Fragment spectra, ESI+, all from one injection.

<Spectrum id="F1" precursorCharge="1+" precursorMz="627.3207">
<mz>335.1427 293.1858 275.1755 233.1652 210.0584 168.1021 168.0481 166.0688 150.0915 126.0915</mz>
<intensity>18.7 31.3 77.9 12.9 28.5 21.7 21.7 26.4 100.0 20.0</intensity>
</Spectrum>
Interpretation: Best ion formula, uncertain: C33H47N4O6S+. Confidence 0.81. Observed at 277 s.

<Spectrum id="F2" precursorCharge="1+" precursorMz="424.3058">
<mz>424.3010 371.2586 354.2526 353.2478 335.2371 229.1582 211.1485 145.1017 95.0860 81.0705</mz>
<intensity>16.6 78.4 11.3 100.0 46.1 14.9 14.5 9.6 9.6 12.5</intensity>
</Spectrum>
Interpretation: [M+NH4]+ of C24H38O5; probably 3-Dehydrocholic acid, CC(CCC(=O)O)C1CCC2C3C(O)CC4CC(=O)CCC4(C)C3CC(O)C12C or a near isomer. Confidence 0.85. Observed at 278 s.
Possible structures for C24H38O5 [M+NH4]+ (probability): 3-Dehydrocholic acid, CC(CCC(=O)O)C1CCC2C3C(O)CC4CC(=O)CCC4(C)C3CC(O)C12C (0.38); other (0.62)

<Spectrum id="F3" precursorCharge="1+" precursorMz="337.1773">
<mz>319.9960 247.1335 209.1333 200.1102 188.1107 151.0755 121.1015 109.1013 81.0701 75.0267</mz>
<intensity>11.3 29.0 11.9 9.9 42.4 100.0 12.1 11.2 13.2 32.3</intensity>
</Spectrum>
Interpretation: Best ion formula, uncertain: C20H26NaO3+. A better scan would help confirm this. Confidence 0.83. Observed at 278 s.

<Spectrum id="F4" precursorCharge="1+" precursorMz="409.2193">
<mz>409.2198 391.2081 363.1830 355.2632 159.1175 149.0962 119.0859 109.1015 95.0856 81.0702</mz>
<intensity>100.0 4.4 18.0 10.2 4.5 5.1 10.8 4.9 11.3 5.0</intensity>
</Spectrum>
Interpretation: Best ion formula, uncertain: C20H34NaO7+. Confidence 0.55. Observed at 281 s.

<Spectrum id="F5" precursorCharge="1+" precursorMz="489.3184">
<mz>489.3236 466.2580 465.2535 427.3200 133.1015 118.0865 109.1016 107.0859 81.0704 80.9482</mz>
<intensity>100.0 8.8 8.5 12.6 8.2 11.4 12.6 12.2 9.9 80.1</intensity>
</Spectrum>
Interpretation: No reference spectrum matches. No confident formula. Small ions: 133.1015 C10H13+, 118.0865 C5H12NO2+, 109.1016 C8H13+, 107.0859 C8H11+, 81.0704 C6H9+. Observed at 282 s.

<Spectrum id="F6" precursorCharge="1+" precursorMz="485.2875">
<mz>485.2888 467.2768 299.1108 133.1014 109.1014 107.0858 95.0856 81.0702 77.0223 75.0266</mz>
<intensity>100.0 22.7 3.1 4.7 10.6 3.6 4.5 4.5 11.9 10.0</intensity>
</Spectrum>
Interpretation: C27H42NaO6+; most likely C27H42O6 as [M+Na]+. No structure assigned. Confidence 0.82. Observed at 284 s.

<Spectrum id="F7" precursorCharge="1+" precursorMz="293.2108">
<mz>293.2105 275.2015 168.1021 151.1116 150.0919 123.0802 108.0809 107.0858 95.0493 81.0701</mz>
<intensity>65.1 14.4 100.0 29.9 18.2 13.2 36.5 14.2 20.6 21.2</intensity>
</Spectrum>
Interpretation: The ion is C18H29O3+. Observed at 285 s.

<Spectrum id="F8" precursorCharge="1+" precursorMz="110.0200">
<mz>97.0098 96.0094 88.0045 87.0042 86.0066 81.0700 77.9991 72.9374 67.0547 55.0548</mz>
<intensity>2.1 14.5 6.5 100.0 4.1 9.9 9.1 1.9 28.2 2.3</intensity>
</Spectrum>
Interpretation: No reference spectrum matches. No confident formula. Observed at 286 s.

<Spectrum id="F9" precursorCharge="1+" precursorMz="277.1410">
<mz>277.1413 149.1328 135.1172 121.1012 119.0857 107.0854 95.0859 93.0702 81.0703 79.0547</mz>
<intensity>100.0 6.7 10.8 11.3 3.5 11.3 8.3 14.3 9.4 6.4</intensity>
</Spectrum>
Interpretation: C14H22NaO4+; most likely C14H22O4 as [M+Na]+. No structure assigned. Confidence 0.87. Observed at 287 s.

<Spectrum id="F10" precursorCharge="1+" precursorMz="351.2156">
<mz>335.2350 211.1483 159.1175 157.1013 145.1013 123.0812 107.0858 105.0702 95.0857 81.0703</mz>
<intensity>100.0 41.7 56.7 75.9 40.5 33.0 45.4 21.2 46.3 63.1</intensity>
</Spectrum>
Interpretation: Best ion formula, uncertain: C20H31O5+. Confidence 0.64. Observed at 287 s.

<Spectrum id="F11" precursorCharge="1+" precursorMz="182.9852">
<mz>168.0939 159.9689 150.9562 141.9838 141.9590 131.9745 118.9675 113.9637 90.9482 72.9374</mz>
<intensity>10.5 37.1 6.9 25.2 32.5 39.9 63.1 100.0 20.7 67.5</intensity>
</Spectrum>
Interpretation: Likely inorganic or metal-containing ion. Confidence 0.80. Observed at 288 s.

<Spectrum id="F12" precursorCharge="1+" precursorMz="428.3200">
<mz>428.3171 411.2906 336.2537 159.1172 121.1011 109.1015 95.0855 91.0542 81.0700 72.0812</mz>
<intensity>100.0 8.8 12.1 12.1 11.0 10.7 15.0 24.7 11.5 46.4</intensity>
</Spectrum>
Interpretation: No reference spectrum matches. Tentative formulas, best first: C24H46NO3S+ 0.83. Top candidate: [M+H]+ of C24H45NO3S. Small ions: 159.1172 C12H15+, 95.0855 C7H11+, 91.0542 C7H7+, 81.0700 C6H9+, 72.0812 C4H10N+. Observed at 289 s.

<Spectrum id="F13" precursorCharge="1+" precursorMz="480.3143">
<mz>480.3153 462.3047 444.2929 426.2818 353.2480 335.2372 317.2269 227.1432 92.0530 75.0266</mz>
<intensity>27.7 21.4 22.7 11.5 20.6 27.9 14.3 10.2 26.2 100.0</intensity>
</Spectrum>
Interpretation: Tentatively CSCCNC(=O)CCC(C)C1CCC2C3C(=O)CC4CC(O)CCC4(C)C3CC(O)C12C or a related isomer (C27H45NO4S, [M+H]+). Confidence 0.52. Observed at 290 s.
Possible structures for C27H45NO4S [M+H]+ (probability): CSCCNC(=O)CCC(C)C1CCC2C3C(=O)CC4CC(O)CCC4(C)C3CC(O)C12C (0.32); other (0.68)

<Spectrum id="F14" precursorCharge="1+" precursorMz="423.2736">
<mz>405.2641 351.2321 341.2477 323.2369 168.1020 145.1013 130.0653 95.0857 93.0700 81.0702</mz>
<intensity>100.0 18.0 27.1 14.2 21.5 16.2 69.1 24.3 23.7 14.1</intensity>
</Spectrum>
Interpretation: C24H39O6+; most likely C24H38O6 as [M+H]+. No structure assigned. A better scan would help confirm this. Confidence 0.88. Observed at 291 s.

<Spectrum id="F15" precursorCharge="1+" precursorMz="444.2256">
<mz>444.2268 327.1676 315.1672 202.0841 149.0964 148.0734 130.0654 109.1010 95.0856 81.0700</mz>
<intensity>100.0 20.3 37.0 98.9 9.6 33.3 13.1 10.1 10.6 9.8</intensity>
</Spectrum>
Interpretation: Best ion formula, uncertain: C25H31N3NaO3+. A better scan would help confirm this. Confidence 0.87. Observed at 293 s.

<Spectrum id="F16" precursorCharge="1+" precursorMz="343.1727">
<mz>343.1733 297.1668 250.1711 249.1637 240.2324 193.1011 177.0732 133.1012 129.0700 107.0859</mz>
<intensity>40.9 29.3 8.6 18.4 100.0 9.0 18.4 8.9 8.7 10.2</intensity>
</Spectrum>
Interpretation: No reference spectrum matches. No confident formula. Precursor loses CH2O2 to 297.1668. Small ions: 133.1012 C10H13+, 129.0700 C10H9+, 107.0859 C8H11+. Observed at 293 s.

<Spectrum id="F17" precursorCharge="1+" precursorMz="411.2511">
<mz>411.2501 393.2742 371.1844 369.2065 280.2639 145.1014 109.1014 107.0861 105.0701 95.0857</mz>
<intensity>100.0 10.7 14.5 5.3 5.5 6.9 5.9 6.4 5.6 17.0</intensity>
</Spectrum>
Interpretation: C24H36NaO4+; most likely C24H36O4 as [M+Na]+. No structure assigned. Confidence 0.81. Observed at 294 s.
Possible structures for C24H36O4 [M+Na]+ (probability): 3,7-Diketocholanic acid, CC(CCC(=O)O)C1CCC2C3C(=O)CC4CC(=O)CCC4(C)C3CCC12C (0.10); 3alpha,12alpha-Dihydroxy-5beta-chola-7,14-dien-24-oic Acid, CC(CCC(=O)O)C1CC=C2C3=CCC4CC(O)CCC4(C)C3CC(O)C21C (0.06); other (0.84)

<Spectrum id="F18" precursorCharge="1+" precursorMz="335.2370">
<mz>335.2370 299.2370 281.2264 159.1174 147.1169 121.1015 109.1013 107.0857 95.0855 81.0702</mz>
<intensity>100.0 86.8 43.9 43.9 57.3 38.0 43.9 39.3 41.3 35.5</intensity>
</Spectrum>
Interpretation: Best ion formula, uncertain: C24H31O+. Confidence 0.74. Observed at 294 s.
Possible structures for C24H34O3 [M+H-2H2O]+ (probability): 3beta-Hydroxychola-5,16,22-trien-24-oic Acid, CC(C=CC(=O)O)C1=CCC2C3CC=C4CC(O)CCC4(C)C3CCC12C (0.12); C=C1C(=O)OCC1C1CC=C2C3CCC4CC(O)CCC4(C)C3CCC21C (0.03); other (0.85)

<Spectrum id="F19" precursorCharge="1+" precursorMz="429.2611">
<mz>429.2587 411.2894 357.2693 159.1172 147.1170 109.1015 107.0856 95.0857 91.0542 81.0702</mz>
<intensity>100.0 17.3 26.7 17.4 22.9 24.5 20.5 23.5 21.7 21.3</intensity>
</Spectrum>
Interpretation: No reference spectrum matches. Tentative formulas, best first: C22H41N2O2S2+ 0.13. Small ions: 147.1170 C11H15+, 109.1015 C8H13+, 95.0857 C7H11+, 91.0542 C7H7+, 81.0702 C6H9+. Observed at 296 s.

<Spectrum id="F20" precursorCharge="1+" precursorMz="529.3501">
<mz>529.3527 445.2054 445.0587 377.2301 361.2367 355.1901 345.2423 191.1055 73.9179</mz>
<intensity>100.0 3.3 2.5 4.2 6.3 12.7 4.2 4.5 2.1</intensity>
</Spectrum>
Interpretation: Best ion formula, uncertain: C30H50NaO6+. Observed at 297 s.

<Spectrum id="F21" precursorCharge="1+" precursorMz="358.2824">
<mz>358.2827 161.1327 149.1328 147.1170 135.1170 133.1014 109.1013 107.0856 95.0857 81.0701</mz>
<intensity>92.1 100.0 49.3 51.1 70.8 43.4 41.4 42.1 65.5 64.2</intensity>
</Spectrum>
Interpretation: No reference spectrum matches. No confident formula. Small ions: 161.1327 C12H17+, 147.1170 C11H15+, 135.1170 C10H15+, 95.0857 C7H11+, 81.0701 C6H9+. Observed at 297 s.

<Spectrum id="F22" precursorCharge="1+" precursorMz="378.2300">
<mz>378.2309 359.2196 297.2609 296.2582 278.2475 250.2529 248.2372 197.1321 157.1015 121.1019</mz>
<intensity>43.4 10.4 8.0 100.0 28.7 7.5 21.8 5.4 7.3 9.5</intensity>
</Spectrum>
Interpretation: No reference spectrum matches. Tentative formulas, best first: C18H36NO5S+ 0.32. Small ions: 157.1015 C12H13+, 121.1019 C9H13+. Observed at 298 s.

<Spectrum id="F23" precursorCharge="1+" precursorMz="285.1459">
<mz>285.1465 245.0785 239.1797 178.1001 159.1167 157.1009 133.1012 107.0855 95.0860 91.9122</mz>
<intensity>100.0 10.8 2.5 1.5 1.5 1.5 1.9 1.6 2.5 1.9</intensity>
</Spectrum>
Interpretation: The ion is C16H22NaO3+. This ion alone may not settle the call. Observed at 298 s.

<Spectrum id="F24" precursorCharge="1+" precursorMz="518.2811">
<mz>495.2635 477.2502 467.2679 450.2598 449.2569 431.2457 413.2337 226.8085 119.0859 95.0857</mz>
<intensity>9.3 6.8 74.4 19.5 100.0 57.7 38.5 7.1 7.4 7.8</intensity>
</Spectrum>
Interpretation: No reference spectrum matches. Tentative formulas, best first: C29H41N3NaO2S+ 0.10. Small ions: 119.0859 C9H11+, 95.0857 C7H11+. Observed at 298 s.

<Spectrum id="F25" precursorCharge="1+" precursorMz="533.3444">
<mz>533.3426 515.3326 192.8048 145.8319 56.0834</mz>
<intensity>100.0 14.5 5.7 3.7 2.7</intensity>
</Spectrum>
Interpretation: Best ion formula, uncertain: C29H50NaO7+. A better scan would help confirm this. Observed at 299 s.

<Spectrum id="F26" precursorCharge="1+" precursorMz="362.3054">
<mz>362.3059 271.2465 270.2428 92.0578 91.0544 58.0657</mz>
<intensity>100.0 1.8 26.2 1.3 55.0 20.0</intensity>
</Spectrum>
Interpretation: [M]+ of C23H40NO2; probably C[N+](C)(CCCCCCCCCCCCCC(=O)O)Cc1ccccc1 or a near isomer. Confidence 0.77. Observed at 299 s.
Possible structures for C23H40NO2 [M]+ (probability): C[N+](C)(CCCCCCCCCCCCCC(=O)O)Cc1ccccc1 (0.77); other (0.23)

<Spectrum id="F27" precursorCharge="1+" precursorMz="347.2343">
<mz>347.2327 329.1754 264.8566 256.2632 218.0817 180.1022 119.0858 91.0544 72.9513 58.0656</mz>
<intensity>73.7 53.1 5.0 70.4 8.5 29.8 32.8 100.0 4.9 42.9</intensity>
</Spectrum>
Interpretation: Best ion formula, uncertain: C20H31N2O3+. Confidence 0.52. Observed at 301 s.

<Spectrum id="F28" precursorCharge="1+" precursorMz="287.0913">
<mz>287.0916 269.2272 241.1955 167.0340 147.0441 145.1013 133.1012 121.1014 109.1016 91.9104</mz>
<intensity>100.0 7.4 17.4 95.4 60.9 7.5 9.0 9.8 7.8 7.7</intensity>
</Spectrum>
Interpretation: Tentatively Sakuranetin, COc1cc(O)c2c(c1)OC(c1ccc(O)cc1)CC2=O or a related isomer (C16H14O5, [M+H]+). Confidence 0.59. Observed at 301 s.
Possible structures for C16H14O5 [M+H]+ (probability): Helichrysetin, COc1cc(O)cc(O)c1C(=O)C=Cc1ccc(O)cc1 (0.11); Sakuranetin, COc1cc(O)c2c(c1)OC(c1ccc(O)cc1)CC2=O (0.11); COc1cc(O)cc2c1C(=O)CC(c1ccc(O)cc1)O2 (0.03); other (0.75)

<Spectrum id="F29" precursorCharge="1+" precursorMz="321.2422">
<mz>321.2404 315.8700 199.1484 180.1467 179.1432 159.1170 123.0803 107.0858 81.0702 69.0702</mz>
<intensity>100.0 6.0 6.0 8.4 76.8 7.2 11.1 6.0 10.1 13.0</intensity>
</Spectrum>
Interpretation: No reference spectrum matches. Tentative formulas, best first: C20H33O3+ 0.70. Small ions: 159.1170 C12H15+, 107.0858 C8H11+, 81.0702 C6H9+, 69.0702 C5H9+. Observed at 301 s.

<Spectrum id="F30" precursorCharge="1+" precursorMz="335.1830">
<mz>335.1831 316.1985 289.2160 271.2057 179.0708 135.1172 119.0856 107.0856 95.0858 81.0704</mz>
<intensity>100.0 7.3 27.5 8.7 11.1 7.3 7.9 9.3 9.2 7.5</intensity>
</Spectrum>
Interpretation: Best ion formula, uncertain: C17H28NaO5+. A better scan would help confirm this. Confidence 0.69. Observed at 302 s.

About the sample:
Organism or sample type: Rattus norvegicus
Acquired on: Q Exactive
Preparation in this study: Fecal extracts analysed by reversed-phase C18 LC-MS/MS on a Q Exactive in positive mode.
Sample metadata: setting: chronic disruption of rhythms; material: feces; treatment: control diet
Title: ONR Primary - Rat - fecal
Tags: ONR, Stool, metabolomics, sleep, GNPS
MassIVE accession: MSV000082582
